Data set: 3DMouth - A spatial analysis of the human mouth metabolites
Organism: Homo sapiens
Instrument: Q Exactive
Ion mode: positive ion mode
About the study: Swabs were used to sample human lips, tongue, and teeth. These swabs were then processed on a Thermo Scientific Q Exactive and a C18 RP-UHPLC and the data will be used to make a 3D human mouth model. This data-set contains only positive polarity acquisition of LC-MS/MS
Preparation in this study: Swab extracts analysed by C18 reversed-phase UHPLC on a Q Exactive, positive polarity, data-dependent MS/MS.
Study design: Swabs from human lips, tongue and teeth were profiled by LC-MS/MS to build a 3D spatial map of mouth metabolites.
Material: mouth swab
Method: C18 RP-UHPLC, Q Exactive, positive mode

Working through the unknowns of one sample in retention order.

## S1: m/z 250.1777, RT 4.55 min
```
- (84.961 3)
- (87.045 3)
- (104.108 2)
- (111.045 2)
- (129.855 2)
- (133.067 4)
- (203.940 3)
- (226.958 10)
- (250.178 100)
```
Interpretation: Composition C13H25NNaO2+; not identified further. This ion alone may not settle the call.

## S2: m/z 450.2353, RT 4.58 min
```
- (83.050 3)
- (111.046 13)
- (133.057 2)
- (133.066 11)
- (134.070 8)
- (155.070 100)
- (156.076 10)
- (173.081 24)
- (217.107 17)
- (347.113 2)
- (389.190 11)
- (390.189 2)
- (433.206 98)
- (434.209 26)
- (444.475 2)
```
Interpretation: Likely 1,4,7,14,17,20-hexaoxacyclohexacosane-8,13,21,26-tetrone, O=C1CCCCC(=O)OCCOCCOC(=O)CCCCC(=O)OCCOCCO1 (C20H32O10, [M+NH4]+). Class: Carboxylic acids and derivatives.
Possible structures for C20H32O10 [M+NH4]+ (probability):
- 72% 1,4,7,14,17,20-hexaoxacyclohexacosane-8,13,21,26-tetrone, O=C1CCCCC(=O)OCCOCCOC(=O)CCCCC(=O)OCCOCCO1
- 28% other
Assigned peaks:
- 433.206 C20H33O10+ (NH3 lost)
- 217.107 C10H17O5+
- 173.081 C8H13O4+
- 155.070 C8H11O3+
- 133.066 C9H9O+
- 111.046 C6H7O2+

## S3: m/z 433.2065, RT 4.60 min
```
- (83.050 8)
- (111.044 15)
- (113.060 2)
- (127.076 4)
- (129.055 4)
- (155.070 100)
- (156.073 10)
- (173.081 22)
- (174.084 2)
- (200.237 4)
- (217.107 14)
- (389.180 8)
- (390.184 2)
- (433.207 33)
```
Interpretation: Tentatively 1,4,7,14,17,20-hexaoxacyclohexacosane-8,13,21,26-tetrone, O=C1CCCCC(=O)OCCOCCOC(=O)CCCCC(=O)OCCOCCO1 (C20H32O10, [M+H]+). Class: Carboxylic acids and derivatives.
Possible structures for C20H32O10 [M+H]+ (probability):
- 67% 1,4,7,14,17,20-hexaoxacyclohexacosane-8,13,21,26-tetrone, O=C1CCCCC(=O)OCCOCCOC(=O)CCCCC(=O)OCCOCCO1
- 33% other
Assigned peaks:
- 433.207 precursor
- 389.180 C18H29O9+ (C2H4O lost)
- 217.107 C10H17O5+
- 173.081 C8H13O4+
- 155.070 C8H11O3+
- 129.055 C6H9O3+
- 111.044 C6H7O2+
- 83.050 C5H7O+

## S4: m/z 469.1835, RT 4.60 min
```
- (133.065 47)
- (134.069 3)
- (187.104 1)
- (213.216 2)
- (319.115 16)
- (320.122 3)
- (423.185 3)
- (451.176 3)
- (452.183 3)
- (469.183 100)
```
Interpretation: Best ion formula, uncertain: C24H30NaO8+.
Assigned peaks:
- 469.183 precursor
- 451.176 C24H28NaO7+ (H2O lost)
- 319.115 C15H20NaO6+ (C9H10O2 lost)
- 133.065 C9H9O+

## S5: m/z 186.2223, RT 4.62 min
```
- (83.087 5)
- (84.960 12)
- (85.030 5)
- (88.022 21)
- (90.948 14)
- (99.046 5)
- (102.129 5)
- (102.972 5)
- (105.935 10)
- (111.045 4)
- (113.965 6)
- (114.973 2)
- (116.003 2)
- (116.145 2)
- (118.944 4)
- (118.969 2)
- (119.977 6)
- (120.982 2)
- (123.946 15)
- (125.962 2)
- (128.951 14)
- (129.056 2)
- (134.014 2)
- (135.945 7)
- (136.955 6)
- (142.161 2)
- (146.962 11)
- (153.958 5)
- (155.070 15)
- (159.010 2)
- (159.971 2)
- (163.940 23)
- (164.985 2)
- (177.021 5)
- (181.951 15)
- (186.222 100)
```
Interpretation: Best ion formula, uncertain: C12H28N+. Possibly formed in the source. Much of the strong signal is not assigned to this ion.

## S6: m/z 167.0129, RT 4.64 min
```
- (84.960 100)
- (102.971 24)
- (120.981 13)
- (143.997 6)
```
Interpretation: Likely inorganic or metal-containing ion.

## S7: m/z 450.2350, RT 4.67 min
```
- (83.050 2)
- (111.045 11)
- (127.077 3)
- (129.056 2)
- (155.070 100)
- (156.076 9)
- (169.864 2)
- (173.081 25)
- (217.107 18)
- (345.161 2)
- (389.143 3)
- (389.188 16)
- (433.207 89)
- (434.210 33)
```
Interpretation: Likely 1,4,7,14,17,20-hexaoxacyclohexacosane-8,13,21,26-tetrone, O=C1CCCCC(=O)OCCOCCOC(=O)CCCCC(=O)OCCOCCO1 (C20H32O10, [M+NH4]+). Class: Carboxylic acids and derivatives.
Possible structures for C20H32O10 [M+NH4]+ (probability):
- 74% 1,4,7,14,17,20-hexaoxacyclohexacosane-8,13,21,26-tetrone, O=C1CCCCC(=O)OCCOCCOC(=O)CCCCC(=O)OCCOCCO1
- 26% other
Assigned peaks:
- 433.207 C20H33O10+ (NH3 lost)
- 217.107 C10H17O5+
- 173.081 C8H13O4+
- 155.070 C8H11O3+
- 111.045 C6H7O2+

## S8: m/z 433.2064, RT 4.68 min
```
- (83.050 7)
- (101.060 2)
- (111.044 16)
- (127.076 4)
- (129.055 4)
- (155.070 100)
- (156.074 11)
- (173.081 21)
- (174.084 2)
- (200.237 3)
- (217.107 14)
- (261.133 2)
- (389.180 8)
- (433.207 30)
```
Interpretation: Tentatively 1,4,7,14,17,20-hexaoxacyclohexacosane-8,13,21,26-tetrone, O=C1CCCCC(=O)OCCOCCOC(=O)CCCCC(=O)OCCOCCO1 (C20H32O10, [M+H]+). Class: Carboxylic acids and derivatives.
Possible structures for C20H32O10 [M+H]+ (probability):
- 67% 1,4,7,14,17,20-hexaoxacyclohexacosane-8,13,21,26-tetrone, O=C1CCCCC(=O)OCCOCCOC(=O)CCCCC(=O)OCCOCCO1
- 33% other
Assigned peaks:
- 433.207 precursor
- 389.180 C18H29O9+ (C2H4O lost)
- 217.107 C10H17O5+
- 173.081 C8H13O4+
- 155.070 C8H11O3+
- 129.055 C6H9O3+
- 127.076 C7H11O2+
- 111.044 C6H7O2+
- 83.050 C5H7O+

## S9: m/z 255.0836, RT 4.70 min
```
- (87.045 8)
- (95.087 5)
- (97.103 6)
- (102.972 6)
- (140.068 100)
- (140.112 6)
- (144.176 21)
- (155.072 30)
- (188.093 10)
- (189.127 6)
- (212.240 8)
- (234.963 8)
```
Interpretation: Best ion formula, uncertain: C10H16NaO6+. This ion alone may not settle the call. Much of the strong signal is not assigned to this ion.

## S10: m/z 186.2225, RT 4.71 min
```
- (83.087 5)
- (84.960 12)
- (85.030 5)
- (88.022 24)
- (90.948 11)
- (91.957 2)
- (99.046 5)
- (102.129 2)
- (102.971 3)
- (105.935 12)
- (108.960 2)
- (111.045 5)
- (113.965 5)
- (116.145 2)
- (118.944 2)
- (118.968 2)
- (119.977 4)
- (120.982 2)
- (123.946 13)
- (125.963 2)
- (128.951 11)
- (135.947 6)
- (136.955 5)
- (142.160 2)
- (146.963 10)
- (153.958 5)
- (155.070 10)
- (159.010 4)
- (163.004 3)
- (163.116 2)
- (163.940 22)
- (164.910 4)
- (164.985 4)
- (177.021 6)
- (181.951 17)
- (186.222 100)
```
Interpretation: Best ion formula, uncertain: C12H28N+. This spectrum alone may not be enough to confirm it. Much of the strong signal is not assigned to this ion.

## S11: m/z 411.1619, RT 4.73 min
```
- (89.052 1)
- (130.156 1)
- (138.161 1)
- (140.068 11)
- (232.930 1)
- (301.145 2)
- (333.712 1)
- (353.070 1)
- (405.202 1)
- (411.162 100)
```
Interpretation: Composition C18H28NaO9+; not identified further. This ion alone may not settle the call.

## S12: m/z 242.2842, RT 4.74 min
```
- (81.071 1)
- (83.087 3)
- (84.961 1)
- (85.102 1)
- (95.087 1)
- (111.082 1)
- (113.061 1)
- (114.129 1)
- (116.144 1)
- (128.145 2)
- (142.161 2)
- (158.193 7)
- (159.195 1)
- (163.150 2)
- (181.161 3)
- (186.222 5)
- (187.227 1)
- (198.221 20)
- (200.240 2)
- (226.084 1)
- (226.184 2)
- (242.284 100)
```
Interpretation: Composition C16H36N+; not identified further. Class: Organonitrogen compounds. A better scan would help confirm this.
Assigned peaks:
- 242.284 precursor
- 198.221 C13H28N+ (C3H8 lost)
- 186.222 C12H28N+ (C4H8 lost)
- 83.087 C6H11+ (C10H25N lost)

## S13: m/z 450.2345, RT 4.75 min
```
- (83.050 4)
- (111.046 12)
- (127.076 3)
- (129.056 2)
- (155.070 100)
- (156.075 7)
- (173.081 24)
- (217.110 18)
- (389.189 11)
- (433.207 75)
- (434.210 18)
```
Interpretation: Likely 1,4,7,14,17,20-hexaoxacyclohexacosane-8,13,21,26-tetrone, O=C1CCCCC(=O)OCCOCCOC(=O)CCCCC(=O)OCCOCCO1 (C20H32O10, [M+NH4]+).
Possible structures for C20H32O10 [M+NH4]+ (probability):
- 74% 1,4,7,14,17,20-hexaoxacyclohexacosane-8,13,21,26-tetrone, O=C1CCCCC(=O)OCCOCCOC(=O)CCCCC(=O)OCCOCCO1
- 26% other
Assigned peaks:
- 433.207 C20H33O10+ (NH3 lost)
- 217.110 C13H15NO2+•
- 173.081 C8H13O4+
- 155.070 C8H11O3+
- 111.046 C6H7O2+

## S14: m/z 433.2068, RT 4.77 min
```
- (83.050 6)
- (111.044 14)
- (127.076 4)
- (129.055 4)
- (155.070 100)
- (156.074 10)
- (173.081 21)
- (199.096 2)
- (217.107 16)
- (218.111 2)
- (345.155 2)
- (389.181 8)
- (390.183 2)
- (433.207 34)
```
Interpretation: Tentatively 1,4,7,14,17,20-hexaoxacyclohexacosane-8,13,21,26-tetrone, O=C1CCCCC(=O)OCCOCCOC(=O)CCCCC(=O)OCCOCCO1 (C20H32O10, [M+H]+). Class: Carboxylic acids and derivatives.
Possible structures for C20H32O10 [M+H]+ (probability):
- 67% 1,4,7,14,17,20-hexaoxacyclohexacosane-8,13,21,26-tetrone, O=C1CCCCC(=O)OCCOCCOC(=O)CCCCC(=O)OCCOCCO1
- 33% other
Assigned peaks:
- 433.207 precursor
- 389.181 C18H29O9+ (C2H4O lost)
- 217.107 C10H17O5+
- 173.081 C8H13O4+
- 155.070 C8H11O3+
- 127.076 C7H11O2+
- 111.044 C6H7O2+
- 83.050 C5H7O+

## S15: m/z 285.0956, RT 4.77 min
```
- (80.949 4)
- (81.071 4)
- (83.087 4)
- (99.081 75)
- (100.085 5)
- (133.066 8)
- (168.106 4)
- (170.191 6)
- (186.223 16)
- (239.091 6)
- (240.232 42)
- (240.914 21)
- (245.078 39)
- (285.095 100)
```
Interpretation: Best ion formula, uncertain: C11H18NaO7+. This ion alone may not settle the call.

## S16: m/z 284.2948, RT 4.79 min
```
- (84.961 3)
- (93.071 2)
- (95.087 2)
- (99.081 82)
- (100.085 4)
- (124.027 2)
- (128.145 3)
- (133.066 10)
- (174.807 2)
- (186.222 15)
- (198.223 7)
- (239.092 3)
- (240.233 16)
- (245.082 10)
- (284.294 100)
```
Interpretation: Likely formula C18H37NO ([M+H]+, ion C18H38NO+).
Assigned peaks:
- 284.294 precursor
- 240.233 C15H30NO+ (C3H8 lost)
- 198.223 C13H28N+ (C5H10O lost)
- 186.222 C12H28N+ (C6H10O lost)
- 128.145 C8H18N+ (C10H20O lost)
- 99.081 C6H11O+ (C12H27N lost)
